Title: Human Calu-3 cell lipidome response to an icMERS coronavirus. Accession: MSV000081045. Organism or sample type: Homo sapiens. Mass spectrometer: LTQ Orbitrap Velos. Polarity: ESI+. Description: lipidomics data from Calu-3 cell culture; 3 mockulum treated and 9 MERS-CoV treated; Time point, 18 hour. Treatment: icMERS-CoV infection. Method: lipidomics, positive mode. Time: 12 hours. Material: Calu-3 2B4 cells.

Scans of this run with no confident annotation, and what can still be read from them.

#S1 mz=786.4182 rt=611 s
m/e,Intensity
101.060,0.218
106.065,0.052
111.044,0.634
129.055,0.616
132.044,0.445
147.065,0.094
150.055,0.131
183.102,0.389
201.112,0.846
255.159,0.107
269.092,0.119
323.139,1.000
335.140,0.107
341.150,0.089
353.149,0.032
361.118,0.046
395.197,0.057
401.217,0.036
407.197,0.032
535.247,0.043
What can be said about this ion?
Small ions: 147.065 C6H11O4+, 129.055 C6H9O3+, 111.044 C6H7O2+, 106.065 C7H8N+, 101.060 C5H9O2+.

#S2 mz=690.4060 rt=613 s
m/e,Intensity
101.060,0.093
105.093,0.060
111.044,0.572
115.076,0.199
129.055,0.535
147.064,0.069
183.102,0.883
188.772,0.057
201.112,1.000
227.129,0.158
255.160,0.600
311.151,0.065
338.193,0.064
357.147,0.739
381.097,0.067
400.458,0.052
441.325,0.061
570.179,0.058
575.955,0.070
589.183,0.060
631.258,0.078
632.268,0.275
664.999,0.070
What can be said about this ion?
Candidate ion formulas, none certain: C34H60NO13+, score 0.51. The first would be C34H56O13 as [M+NH4]+. If C34H60NO13+: fragments: 357.147 C24H21O3+, 255.160 C14H23O4+, 227.129 C12H19O4+, 201.112 C10H17O4+, 183.102 C10H15O3+, 129.055 C6H9O3+, 115.076 C6H11O2+, 111.044 C6H7O2+, 101.060 C5H9O2+.

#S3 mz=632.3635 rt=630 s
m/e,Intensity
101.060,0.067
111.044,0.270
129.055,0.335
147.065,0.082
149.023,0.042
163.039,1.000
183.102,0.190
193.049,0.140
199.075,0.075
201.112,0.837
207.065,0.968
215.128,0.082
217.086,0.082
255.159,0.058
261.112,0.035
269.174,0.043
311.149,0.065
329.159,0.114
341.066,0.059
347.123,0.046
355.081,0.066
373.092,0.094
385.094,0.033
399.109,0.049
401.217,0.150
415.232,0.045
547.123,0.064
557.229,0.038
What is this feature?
Small ions: 129.055 C6H9O3+, 111.044 C6H7O2+, 101.060 C5H9O2+.

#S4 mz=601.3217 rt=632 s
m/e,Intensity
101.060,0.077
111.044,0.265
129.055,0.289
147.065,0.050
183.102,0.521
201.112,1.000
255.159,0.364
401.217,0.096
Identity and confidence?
Likely (AA-BD)3 cyclic, O=C1CCCCC(=O)OCCCCOC(=O)CCCCC(=O)OCCCCOC(=O)CCCCC(=O)OCCCCO1 (C30H48O12, [M+H]+). Likely class: Carboxylic acids and derivatives. Estimated probability 0.81.
Annotated peaks: 401.217 C20H33O8+ | 255.159 C14H23O4+ | 201.112 C10H17O4+ | 183.102 C10H15O3+ | 147.065 C6H11O4+ | 129.055 C6H9O3+ | 111.044 C6H7O2+ | 101.060 C5H9O2+
Structure candidates for C30H48O12 [M+H]+, most likely first: (AA-BD)3 cyclic, O=C1CCCCC(=O)OCCCCOC(=O)CCCCC(=O)OCCCCOC(=O)CCCCC(=O)OCCCCO1 81% | none of these 19%

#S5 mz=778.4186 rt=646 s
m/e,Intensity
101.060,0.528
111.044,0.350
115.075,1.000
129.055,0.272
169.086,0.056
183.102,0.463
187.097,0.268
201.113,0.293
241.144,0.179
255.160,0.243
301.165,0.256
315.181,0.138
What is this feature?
Tentative composition C37H64NO16+. Estimated probability 0.51.
Annotated peaks: 315.181 C16H27O6+ | 301.165 C15H25O6+ | 255.160 C14H23O4+ | 241.144 C13H21O4+ | 201.113 C10H17O4+ | 187.097 C9H15O4+ | 183.102 C10H15O3+ | 169.086 C9H13O3+ | 129.055 C6H9O3+ | 115.075 C6H11O2+ | 111.044 C6H7O2+ | 101.060 C5H9O2+

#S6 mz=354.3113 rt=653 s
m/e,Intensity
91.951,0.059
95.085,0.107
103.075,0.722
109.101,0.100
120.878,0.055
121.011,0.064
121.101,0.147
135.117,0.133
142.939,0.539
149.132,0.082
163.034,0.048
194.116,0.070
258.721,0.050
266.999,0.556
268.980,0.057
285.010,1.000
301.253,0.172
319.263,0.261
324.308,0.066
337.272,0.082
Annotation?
Likely siloxane background ion. This scan alone may not settle the call. Estimated probability 0.93.

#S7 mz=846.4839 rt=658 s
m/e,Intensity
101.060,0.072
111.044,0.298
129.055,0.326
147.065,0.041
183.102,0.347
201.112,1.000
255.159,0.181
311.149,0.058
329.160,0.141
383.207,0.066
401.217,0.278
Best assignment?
Tentative composition C42H72NO16+. Estimated probability 0.75.
Annotated peaks: 401.217 C20H33O8+ | 383.207 C20H31O7+ | 329.160 C16H25O7+ | 311.149 C16H23O6+ | 255.159 C14H23O4+ | 201.112 C10H17O4+ | 183.102 C10H15O3+ | 147.065 C6H11O4+ | 129.055 C6H9O3+ | 111.044 C6H7O2+ | 101.060 C5H9O2+

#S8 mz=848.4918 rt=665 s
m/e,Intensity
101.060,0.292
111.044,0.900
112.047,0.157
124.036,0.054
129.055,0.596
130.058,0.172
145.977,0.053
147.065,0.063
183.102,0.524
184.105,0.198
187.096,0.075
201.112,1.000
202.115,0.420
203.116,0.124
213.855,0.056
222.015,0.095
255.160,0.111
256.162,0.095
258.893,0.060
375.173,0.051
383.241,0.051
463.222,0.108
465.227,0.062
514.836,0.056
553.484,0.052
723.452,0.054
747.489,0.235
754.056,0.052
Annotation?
Tentative composition C42H72NO16+. What was isolated is the M+2 isotope of that ion. Estimated probability 0.57.
